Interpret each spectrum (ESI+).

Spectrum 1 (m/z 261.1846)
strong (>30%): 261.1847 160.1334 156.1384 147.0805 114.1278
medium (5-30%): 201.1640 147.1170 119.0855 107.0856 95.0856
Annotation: Ion formula C17H25O2+; adduct and structure open. Retention 3.8 min.

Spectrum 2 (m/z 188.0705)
strong (>30%): 188.0708 [precursor] 174.0552 [C10H8NO2+] 146.0601 [C9H8NO+]
medium (5-30%): 170.1178 147.0252 146.0812 128.0708 123.0806 95.0855 61.0400
Annotation: Tentative composition C11H10NO2+. May be an in-source fragment. Retention 3.8 min.

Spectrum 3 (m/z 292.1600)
strong (>30%): 187.1151 [C10H19OS+] 164.0376 [C5H10NO3S+] 153.1274 [C10H17O+] 135.1168 [C10H15+] 130.0499 [C5H8NO3+] 122.0270 [C3H8NO2S+] 69.0702 [C5H9+]
medium (5-30%): 275.1309 [C13H23O4S+] 171.1380 [C10H19O2+] 111.1168 [C8H15+]
Annotation: Tentative composition C13H26NO4S+. Retention 3.9 min.

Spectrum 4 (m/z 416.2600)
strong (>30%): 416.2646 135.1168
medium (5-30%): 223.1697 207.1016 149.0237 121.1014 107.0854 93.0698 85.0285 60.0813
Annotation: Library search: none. No confident formula. Fragments with one fitting formula: 135.1168 C10H15+, 121.1014 C9H13+, 107.0854 C8H11+, 93.0698 C7H9+, 85.0285 C4H5O2+, 60.0813 C3H10N+. Possible markers: 85.0285 (the acylcarnitine marker). Retention 3.9 min.

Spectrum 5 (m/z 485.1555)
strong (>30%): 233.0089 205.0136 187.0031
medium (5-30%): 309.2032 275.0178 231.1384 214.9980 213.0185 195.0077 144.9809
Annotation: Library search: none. No confident formula. Retention 3.9 min.

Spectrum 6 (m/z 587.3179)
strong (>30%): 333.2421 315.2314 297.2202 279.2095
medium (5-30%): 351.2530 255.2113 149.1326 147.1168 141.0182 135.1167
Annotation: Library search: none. Candidate ion formulas, none certain: C31H48NaO9+, score 0.17; C28H47N2O11+, score 0.13. Fragments with one fitting formula: 149.1326 C11H17+, 147.1168 C11H15+, 135.1167 C10H15+. Retention 4.0 min.

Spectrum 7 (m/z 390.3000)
strong (>30%): 149.0234 [C8H5O3+]
medium (5-30%): 200.1640 [C11H22NO2+] 167.0338 123.1170 [C9H15+] 102.0914 [C5H12NO+] 81.0701 [C6H9+] 71.0858 [C5H11+] 57.0704 [C4H9+]
weak (<5%): 95.0855 [C7H11+] 86.0966 [C5H12N+]
Annotation: Tentative composition C24H40NO3+. Retention 4.0 min.

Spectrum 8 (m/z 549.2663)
strong (>30%): 373.2352 [C21H34NaO4+] 199.0865 198.0840 197.0809 [C10H13O4+]
medium (5-30%): 549.2650 [precursor] 277.2156 [C18H29O2+] 199.0212 [C6H8NaO6+] 114.0663 81.0701 [C6H9+] 61.0399
Annotation: C27H42NaO10+; most likely C27H42O10 as [M+Na]+. No structure assigned. A better scan would help confirm this. Retention 4.0 min.

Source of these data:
Organism or sample type: Homo sapiens
Mass spectrometer: Q Exactive
Preparation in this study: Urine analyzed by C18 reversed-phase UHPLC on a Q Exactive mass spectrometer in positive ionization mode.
Sample: material: urine; clinical group: type 1 diabetes; method: C18 RP-UHPLC positive mode, Q Exactive
Title: SEED Grants - - Urine
Repository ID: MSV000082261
